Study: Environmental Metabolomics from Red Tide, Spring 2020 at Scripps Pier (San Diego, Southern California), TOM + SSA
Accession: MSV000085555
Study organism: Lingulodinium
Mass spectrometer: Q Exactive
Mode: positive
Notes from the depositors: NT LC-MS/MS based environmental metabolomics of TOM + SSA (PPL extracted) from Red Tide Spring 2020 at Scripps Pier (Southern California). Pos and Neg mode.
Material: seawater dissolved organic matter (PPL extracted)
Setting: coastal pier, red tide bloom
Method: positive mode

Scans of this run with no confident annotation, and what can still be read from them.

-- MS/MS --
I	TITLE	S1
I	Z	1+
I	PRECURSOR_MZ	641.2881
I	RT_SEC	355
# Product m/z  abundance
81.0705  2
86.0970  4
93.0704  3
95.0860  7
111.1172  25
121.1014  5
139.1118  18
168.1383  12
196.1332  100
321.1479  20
Tentative composition C26H49N4O10S2+. (p = 0.61).
Possible structures for C13H24N2O5S [2M+H]+ (probability): CCCCCCC=CC(=O)NCC(=O)NCCS(=O)(=O)O (in silico) (0.12) | none of these (0.88)
Peak assignments: 95.0860 = C7H11+ | 111.1172 = C8H15+ | 121.1014 = C9H13+ | 139.1118 = C9H15O+ | 168.1383 = C10H18NO+ | 196.1332 = C11H18NO2+ | 321.1479 = C13H25N2O5S+

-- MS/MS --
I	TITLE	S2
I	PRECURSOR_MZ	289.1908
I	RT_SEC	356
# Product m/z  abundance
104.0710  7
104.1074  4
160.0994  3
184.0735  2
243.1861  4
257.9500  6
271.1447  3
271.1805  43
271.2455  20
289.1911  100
C17H25N2O2+; most likely C17H24N2O2 as [M+H]+. No structure assigned. (p = 0.82).
Peak assignments: 104.0710 = C4H10NO2+ | 104.1074 = C5H14NO+ | 243.1861 = C16H23N2+ | 271.1805 = C17H23N2O+ | 289.1911 = C17H25N2O2+ precursor

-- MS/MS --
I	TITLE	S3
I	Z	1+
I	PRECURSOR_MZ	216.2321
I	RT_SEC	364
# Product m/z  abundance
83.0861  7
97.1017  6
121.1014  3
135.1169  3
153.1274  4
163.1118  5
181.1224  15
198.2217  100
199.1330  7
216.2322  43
A weak lead: SPB 13:0;O, C13H29NO, [M+H]+. (p = 0.57).
Peak assignments: 83.0861 = C6H11+ | 97.1017 = C7H13+ | 198.2217 = C13H28N+ | 216.2322 = C13H30NO+ precursor

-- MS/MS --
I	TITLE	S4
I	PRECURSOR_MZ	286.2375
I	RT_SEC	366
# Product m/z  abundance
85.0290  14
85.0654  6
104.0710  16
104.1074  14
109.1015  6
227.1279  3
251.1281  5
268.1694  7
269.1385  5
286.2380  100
C16H32NO3+; most likely C16H31NO3 as [M+H]+. No structure assigned. (p = 0.81).
Peak assignments: 85.0290 = C4H5O2+ | 85.0654 = C5H9O+ | 104.0710 = C4H10NO2+ | 104.1074 = C5H14NO+ | 109.1015 = C8H13+ | 286.2380 = C16H32NO3+ precursor

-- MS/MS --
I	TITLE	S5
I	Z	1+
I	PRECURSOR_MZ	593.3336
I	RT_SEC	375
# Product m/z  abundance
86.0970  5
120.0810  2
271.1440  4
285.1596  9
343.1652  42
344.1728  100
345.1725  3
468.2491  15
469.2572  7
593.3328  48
C33H45N4O6+; most likely C33H44N4O6 as [M+H]+. No structure assigned. Likely class: Tetrapyrroles and derivatives. (p = 0.74).
Possible structures for C33H44N4O6 [M+H]+ (probability): CCC1=C(C)C(Cc2[nH]c(C=C3N=C(CC4NC(=O)C(C)C4CC)C(C)=C3CCC(=O)O)c(CCC(=O)O)c2C)NC1=O (in silico) (0.16) | none of these (0.84)
Peak assignments: 86.0970 = C5H12N+ | 285.1596 = C17H21N2O2+ | 343.1652 = C19H23N2O4+ | 344.1728 = C19H24N2O4+• | 468.2491 = C26H34N3O5+ | 593.3328 = C33H45N4O6+ precursor

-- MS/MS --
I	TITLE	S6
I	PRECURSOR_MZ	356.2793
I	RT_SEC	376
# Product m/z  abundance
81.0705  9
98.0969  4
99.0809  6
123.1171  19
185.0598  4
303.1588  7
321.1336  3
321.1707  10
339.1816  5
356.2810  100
Tentative composition C20H38NO4+. (p = 0.88).
Peak assignments: 81.0705 = C6H9+ | 98.0969 = C6H12N+ | 99.0809 = C6H11O+ | 123.1171 = C9H15+ | 356.2810 = C20H38NO4+ precursor

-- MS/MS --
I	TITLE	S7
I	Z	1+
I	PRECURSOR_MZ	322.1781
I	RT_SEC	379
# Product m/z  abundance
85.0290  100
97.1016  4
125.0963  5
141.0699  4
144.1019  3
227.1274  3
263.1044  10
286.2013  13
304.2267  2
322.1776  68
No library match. No confident formula. Mass differences fit HCl to 286.2013, C3H9N to 263.1044. Low-mass fragments fit 125.0963 C8H13O+, 85.0290 C4H5O2+.

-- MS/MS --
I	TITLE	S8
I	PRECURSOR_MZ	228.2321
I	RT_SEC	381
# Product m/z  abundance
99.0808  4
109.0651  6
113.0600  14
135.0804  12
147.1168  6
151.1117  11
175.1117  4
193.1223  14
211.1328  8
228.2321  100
Tentative composition C14H30NO+. The call may need more than this one scan.

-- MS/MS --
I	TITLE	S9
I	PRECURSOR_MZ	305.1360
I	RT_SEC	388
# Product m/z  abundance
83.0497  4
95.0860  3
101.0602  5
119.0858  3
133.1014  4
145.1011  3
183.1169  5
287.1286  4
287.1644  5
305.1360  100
C15H22NaO5+; most likely C15H22O5 as [M+Na]+. No structure assigned. (p = 0.76).
Possible structures for C15H22O5 [M+Na]+ (probability): artemisinin, CC1CCC2C(C)C(=O)OC3OC4(C)CCC1C32OO4 (0.06) | CC(C=CC1(O)C2(C)COC1(C)CC(O)C2)=CC(=O)O (0.04) | none of these (0.90)
Peak assignments: 83.0497 = C5H7O+ | 95.0860 = C7H11+ | 101.0602 = C5H9O2+ | 119.0858 = C9H11+ | 133.1014 = C10H13+ | 145.1011 = C11H13+ | 183.1169 = C14H15+ | 305.1360 = C15H22NaO5+ precursor

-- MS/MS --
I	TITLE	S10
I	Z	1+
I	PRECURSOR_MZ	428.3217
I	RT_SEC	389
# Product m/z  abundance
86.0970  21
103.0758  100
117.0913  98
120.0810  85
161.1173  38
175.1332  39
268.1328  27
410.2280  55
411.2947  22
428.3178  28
Composition C20H46NO8+; not identified further. A better scan would help confirm this. (p = 0.92).
Peak assignments: 103.0758 = C5H11O2+ | 117.0913 = C6H13O2+ | 161.1173 = C8H17O3+ | 175.1332 = C9H19O3+ | 411.2947 = C20H43O8+ | 428.3178 = C20H46NO8+ precursor

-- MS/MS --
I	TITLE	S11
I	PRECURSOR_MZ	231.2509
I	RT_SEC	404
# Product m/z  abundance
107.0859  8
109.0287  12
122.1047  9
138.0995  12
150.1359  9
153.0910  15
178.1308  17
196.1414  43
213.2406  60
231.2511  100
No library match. No confident formula. Mass differences fit H2O to 213.2406.

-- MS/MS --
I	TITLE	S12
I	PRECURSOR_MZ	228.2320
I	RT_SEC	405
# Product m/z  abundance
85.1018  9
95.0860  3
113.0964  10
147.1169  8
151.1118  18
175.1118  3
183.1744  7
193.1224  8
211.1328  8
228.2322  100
Tentative composition C14H30NO+.

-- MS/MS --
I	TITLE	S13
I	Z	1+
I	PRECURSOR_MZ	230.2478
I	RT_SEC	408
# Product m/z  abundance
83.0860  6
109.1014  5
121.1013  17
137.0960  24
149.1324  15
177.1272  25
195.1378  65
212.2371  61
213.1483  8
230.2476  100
Tentative composition C14H32NO+.

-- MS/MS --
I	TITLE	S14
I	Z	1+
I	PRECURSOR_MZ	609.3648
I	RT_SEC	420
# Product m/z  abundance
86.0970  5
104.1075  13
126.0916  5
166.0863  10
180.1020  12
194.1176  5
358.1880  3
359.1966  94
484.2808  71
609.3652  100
C34H49N4O6+; most likely C34H48N4O6 as [M+H]+. No structure assigned. (p = 0.72).
Possible structures for C34H48N4O6 [M+H]+ (probability): CCC1C(=O)NC(C(C)C2=NC(=Cc3[nH]c(CC4NC(=O)C(C)C4CC)c(C)c3CCC(=O)O)C(CCC(=O)O)=C2C)C1C (0.16) | CCC1=C(C)C(Cc2[nH]c(CC3N=C(CC4NC(=O)C(C)C4CC)C(C)=C3CCC(=O)O)c(CCC(=O)OC)c2C)NC1=O (in silico) (0.04) | none of these (0.80)
Peak assignments: 86.0970 = C5H12N+ | 104.1075 = C5H14NO+ | 126.0916 = C7H12NO+ | 166.0863 = C9H12NO2+ | 180.1020 = C10H14NO2+ | 194.1176 = C11H16NO2+ | 359.1966 = C20H27N2O4+ | 484.2808 = C27H38N3O5+ | 609.3652 = C34H49N4O6+ precursor

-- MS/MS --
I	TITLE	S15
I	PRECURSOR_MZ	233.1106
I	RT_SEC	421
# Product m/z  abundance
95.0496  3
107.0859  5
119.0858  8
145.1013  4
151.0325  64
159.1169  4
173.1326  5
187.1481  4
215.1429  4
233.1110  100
[M+H]+ of C13H16N2S; a weak lead is N-Cyclohexyl-1,3-benzothiazol-2-amine, c1ccc2sc(NC3CCCCC3)nc2c1 or something close to it. (p = 0.56).
Possible structures for C13H16N2S [M+H]+ (probability): N-Cyclohexyl-1,3-benzothiazol-2-amine, c1ccc2sc(NC3CCCCC3)nc2c1 (0.33) | 3-cyclohexyl-1H-benzimidazole-2-thione, S=c1[nH]c2ccccc2n1C1CCCCC1 (0.03) | none of these (0.64)
Peak assignments: 107.0859 = C8H11+ | 119.0858 = C9H11+ | 145.1013 = C11H13+ | 151.0325 = C7H7N2S+ | 159.1169 = C12H15+ | 173.1326 = C13H17+ | 233.1110 = C13H17N2S+ precursor

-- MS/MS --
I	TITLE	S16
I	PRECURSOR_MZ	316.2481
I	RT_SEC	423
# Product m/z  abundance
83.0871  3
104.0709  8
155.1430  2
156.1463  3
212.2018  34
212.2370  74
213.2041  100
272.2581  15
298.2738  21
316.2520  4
Tentative composition C17H34NO4+. (p = 0.85).
Peak assignments: 104.0709 = C4H10NO2+ | 212.2018 = C13H26NO+ | 212.2370 = C14H30N+ | 272.2581 = C16H34NO2+ | 316.2520 = C17H34NO4+ precursor

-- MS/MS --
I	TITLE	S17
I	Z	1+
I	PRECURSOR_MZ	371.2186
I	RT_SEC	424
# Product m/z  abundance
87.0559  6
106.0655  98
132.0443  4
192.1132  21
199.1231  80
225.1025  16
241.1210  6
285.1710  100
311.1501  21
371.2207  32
Tentatively CN(C)NC(=O)Nc1ccc(Cc2ccc(NC(=O)NN(C)C)cc2)cc1 (C19H26N6O2, [M+H]+). Likely class: Benzene and substituted derivatives. (p = 0.52).
Possible structures for C19H26N6O2 [M+H]+ (probability): CN(C)NC(=O)Nc1ccc(Cc2ccc(NC(=O)NN(C)C)cc2)cc1 (0.52) | CN(C)NC(=O)Nc1ccccc1Cc1ccccc1NC(=O)NN(C)C (0.05) | none of these (0.43)
Peak assignments: 87.0559 = C3H7N2O+ | 106.0655 = C7H8N+ | 192.1132 = C10H14N3O+ | 199.1231 = C13H15N2+ | 225.1025 = C14H13N2O+ | 285.1710 = C16H21N4O+ | 311.1501 = C17H19N4O2+ | 371.2207 = C19H27N6O2+ precursor

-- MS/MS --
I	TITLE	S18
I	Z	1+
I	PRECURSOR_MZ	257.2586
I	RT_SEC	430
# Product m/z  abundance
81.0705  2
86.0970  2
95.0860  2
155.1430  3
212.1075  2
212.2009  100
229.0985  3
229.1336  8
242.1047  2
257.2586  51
[M+H]+ of C15H32N2O, probably N-[3-(dimethylamino)propyl]decanamide, CCCCCCCCCC(=O)NCCCN(C)C. Likely class: Fatty Acyls. (p = 0.77).
Possible structures for C15H32N2O [M+H]+ (probability): N-[3-(dimethylamino)propyl]decanamide, CCCCCCCCCC(=O)NCCCN(C)C (0.77) | none of these (0.23)
Peak assignments: 212.2009 = C13H26NO+ | 257.2586 = C15H33N2O+ precursor

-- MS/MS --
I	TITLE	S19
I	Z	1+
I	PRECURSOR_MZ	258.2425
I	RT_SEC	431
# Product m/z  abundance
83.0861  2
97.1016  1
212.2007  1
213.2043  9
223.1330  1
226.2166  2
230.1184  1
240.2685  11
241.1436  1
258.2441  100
C15H32NO2+; most likely C15H31NO2 as [M+H]+. No structure assigned.

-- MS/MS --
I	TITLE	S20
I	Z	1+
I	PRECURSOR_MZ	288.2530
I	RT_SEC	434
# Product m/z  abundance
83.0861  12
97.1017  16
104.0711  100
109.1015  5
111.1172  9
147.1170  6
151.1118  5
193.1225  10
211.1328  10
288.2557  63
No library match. Candidate ion formulas, none certain: C16H34NO3+, score 0.70. The first would be C16H33NO3 as [M+H]+. Under C16H34NO3+: main product ions: 151.1118 C10H15O+, 147.1170 C11H15+, 111.1172 C8H15+, 109.1015 C8H13+, 104.0711 C4H10NO2+, 97.1017 C7H13+, 83.0861 C6H11+.

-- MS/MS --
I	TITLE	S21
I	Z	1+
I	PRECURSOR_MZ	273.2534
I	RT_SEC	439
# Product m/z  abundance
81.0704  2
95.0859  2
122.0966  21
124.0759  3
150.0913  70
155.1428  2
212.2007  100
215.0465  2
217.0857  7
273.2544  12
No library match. Candidate ion formulas, none certain: C15H33N2O2+, score 0.86. The first would be C15H32N2O2 as [M+H]+. Under C15H33N2O2+: assigned ions: 212.2007 C13H26NO+, 122.0966 C8H12N+.

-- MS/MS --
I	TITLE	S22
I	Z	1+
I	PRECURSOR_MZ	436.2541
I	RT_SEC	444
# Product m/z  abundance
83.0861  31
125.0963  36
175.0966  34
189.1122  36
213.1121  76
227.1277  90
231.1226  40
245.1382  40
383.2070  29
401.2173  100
Tentative composition C20H38NO9+.
Peak assignments: 83.0861 = C6H11+ | 125.0963 = C8H13O+ | 175.0966 = C8H15O4+ | 189.1122 = C9H17O4+ | 213.1121 = C11H17O4+ | 227.1277 = C12H19O4+ | 231.1226 = C11H19O5+ | 245.1382 = C12H21O5+ | 383.2070 = C20H31O7+ | 401.2173 = C20H33O8+

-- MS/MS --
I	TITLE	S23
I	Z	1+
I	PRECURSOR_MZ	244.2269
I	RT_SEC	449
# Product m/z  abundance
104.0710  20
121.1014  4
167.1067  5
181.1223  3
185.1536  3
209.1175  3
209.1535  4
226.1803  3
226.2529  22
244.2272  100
C14H30NO2+; most likely C14H29NO2 as [M+H]+. No structure assigned.

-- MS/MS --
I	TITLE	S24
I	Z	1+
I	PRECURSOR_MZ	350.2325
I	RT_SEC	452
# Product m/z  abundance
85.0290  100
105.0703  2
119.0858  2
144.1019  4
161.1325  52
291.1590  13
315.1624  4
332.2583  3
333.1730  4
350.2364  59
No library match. Candidate ion formulas, none certain: C20H32NO4+, score 0.90. Under C20H32NO4+: assigned ions: 291.1590 C17H23O4+, 161.1325 C12H17+, 85.0290 C4H5O2+. Mass differences fit C3H9N to 291.1590.

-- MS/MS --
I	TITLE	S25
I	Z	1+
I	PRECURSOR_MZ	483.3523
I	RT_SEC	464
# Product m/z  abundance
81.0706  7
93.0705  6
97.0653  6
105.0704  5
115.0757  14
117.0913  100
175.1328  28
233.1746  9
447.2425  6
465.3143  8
Likely PPG (8), CC(O)COC(C)COC(C)COC(C)COC(C)COC(C)COC(C)COC(C)CO or a close isomer (C24H50O9, [M+H]+). Likely class: Organooxygen compounds. (p = 0.88).
Possible structures for C24H50O9 [M+H]+ (probability): PPG (8), CC(O)COC(C)COC(C)COC(C)COC(C)COC(C)COC(C)COC(C)CO (0.32) | CC(O)COC(C)COC(C)COC(C)COCC(C)OCC(C)OCC(C)OCC(C)O (0.06) | none of these (0.62)
Peak assignments: 81.0706 = C6H9+ | 93.0705 = C7H9+ | 97.0653 = C6H9O+ | 105.0704 = C8H9+ | 115.0757 = C6H11O2+ | 117.0913 = C6H13O2+ | 175.1328 = C9H19O3+ | 233.1746 = C12H25O4+

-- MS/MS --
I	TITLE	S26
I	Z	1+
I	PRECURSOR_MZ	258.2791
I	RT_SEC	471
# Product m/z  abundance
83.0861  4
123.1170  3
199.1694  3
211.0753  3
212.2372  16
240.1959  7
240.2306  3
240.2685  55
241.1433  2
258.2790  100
C16H36NO+; most likely C16H35NO as [M+H]+. No structure assigned. (p = 0.82).
Possible structures for C16H35NO [M+H]+ (probability): 1-aminohexadecan-2-ol, CCCCCCCCCCCCCCC(O)CN (0.09) | 16-aminohexadecan-1-ol, NCCCCCCCCCCCCCCCCO (0.04) | none of these (0.87)
Peak assignments: 83.0861 = C6H11+ | 123.1170 = C9H15+ | 212.2372 = C14H30N+ | 240.2685 = C16H34N+ | 258.2790 = C16H36NO+ precursor

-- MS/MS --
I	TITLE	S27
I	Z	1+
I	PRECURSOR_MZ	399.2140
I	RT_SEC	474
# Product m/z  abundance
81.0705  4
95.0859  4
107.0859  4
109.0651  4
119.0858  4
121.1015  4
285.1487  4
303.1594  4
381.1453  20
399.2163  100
C22H32NaO5+; most likely C22H32O5 as [M+Na]+. No structure assigned. (p = 0.79).
Peak assignments: 81.0705 = C6H9+ | 95.0859 = C7H11+ | 107.0859 = C8H11+ | 109.0651 = C7H9O+ | 119.0858 = C9H11+ | 121.1015 = C9H13+ | 285.1487 = C18H21O3+ | 303.1594 = C18H23O4+ | 399.2163 = C22H32NaO5+ precursor

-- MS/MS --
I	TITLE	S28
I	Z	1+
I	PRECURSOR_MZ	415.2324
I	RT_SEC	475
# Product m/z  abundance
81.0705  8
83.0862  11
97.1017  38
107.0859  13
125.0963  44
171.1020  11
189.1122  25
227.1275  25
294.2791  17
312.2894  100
C21H35O8+; most likely C21H34O8 as [M+H]+. No structure assigned. (p = 0.77).
Peak assignments: 81.0705 = C6H9+ | 83.0862 = C6H11+ | 97.1017 = C7H13+ | 107.0859 = C8H11+ | 125.0963 = C8H13O+ | 171.1020 = C9H15O3+ | 189.1122 = C9H17O4+ | 227.1275 = C12H19O4+

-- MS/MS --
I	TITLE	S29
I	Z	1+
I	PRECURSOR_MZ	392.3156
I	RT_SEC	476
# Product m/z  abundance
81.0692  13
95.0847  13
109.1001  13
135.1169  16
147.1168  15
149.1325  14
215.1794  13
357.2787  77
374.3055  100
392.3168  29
[M+H]+ of C24H41NO3; a weak lead is CC(CCC(=O)O)C1CCC2C3C(O)CC4CC(N)CCC4(C)C3CCC12C or something close to it. Likely class: Steroids and steroid derivatives. (p = 0.51).
Possible structures for C24H41NO3 [M+H]+ (probability): CC(CCC(=O)O)C1CCC2C3C(O)CC4CC(N)CCC4(C)C3CCC12C (0.12) | CC(CCC(=O)O)C1CCC2C3CCC4CC(N)CCC4(C)C3CC(O)C12C (0.08) | none of these (0.80)
Peak assignments: 81.0692 = C6H9+ | 95.0847 = C7H11+ | 135.1169 = C10H15+ | 147.1168 = C11H15+ | 149.1325 = C11H17+ | 215.1794 = C16H23+ | 357.2787 = C24H37O2+ | 374.3055 = C24H40NO2+ | 392.3168 = C24H42NO3+ precursor

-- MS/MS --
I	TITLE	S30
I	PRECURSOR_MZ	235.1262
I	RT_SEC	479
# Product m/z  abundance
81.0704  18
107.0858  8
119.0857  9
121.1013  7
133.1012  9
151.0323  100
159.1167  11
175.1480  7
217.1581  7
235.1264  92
Tentative composition C13H19N2S+. (p = 0.60).
Peak assignments: 81.0704 = C6H9+ | 107.0858 = C8H11+ | 119.0857 = C9H11+ | 121.1013 = C9H13+ | 133.1012 = C10H13+ | 151.0323 = C7H7N2S+ | 159.1167 = C12H15+ | 175.1480 = C13H19+ | 235.1264 = C13H19N2S+ precursor

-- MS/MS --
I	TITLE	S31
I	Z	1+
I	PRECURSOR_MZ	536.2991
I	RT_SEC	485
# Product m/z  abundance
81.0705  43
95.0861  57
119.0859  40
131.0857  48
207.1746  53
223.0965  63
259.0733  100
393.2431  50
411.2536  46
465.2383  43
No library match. No confident formula. Low-mass fragments fit 131.0857 C10H11+, 119.0859 C9H11+, 95.0861 C7H11+.

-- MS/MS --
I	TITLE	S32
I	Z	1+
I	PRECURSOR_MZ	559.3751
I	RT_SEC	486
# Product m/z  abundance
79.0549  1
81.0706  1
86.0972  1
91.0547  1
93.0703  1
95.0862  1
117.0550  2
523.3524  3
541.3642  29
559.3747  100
Tentative composition C32H51N2O6+. (p = 0.71).
Peak assignments: 81.0706 = C6H9+ | 93.0703 = C7H9+ | 95.0862 = C7H11+ | 117.0550 = C5H9O3+ | 523.3524 = C32H47N2O4+ | 541.3642 = C32H49N2O5+ | 559.3747 = C32H51N2O6+ precursor

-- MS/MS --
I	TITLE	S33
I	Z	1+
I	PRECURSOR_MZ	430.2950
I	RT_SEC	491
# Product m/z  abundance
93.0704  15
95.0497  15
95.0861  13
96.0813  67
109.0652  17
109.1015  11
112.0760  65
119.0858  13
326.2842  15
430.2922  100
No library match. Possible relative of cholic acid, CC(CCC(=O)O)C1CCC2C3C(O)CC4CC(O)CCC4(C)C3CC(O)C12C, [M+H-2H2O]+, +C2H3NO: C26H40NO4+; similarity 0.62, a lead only. Candidate ion formulas, none certain: C26H40NO4+, score 0.89. Under C26H40NO4+: fragment formulas: 326.2842 C23H36N+, 119.0858 C9H11+, 112.0760 C6H10NO+, 109.1015 C8H13+, 109.0652 C7H9O+, 96.0813 C6H10N+, 95.0861 C7H11+, 95.0497 C6H7O+, 93.0704 C7H9+.

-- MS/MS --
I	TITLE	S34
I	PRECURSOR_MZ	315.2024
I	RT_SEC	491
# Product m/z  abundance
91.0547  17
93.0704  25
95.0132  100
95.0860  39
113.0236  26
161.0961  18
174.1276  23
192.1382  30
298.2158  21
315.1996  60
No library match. Candidate ion formulas, none certain: C14H27N4O4+, score 0.38. Low-mass fragments fit 174.1276 C12H16N+, 113.0236 C5H5O3+, 95.0860 C7H11+, 95.0132 C5H3O2+, 93.0704 C7H9+, 91.0547 C7H7+.
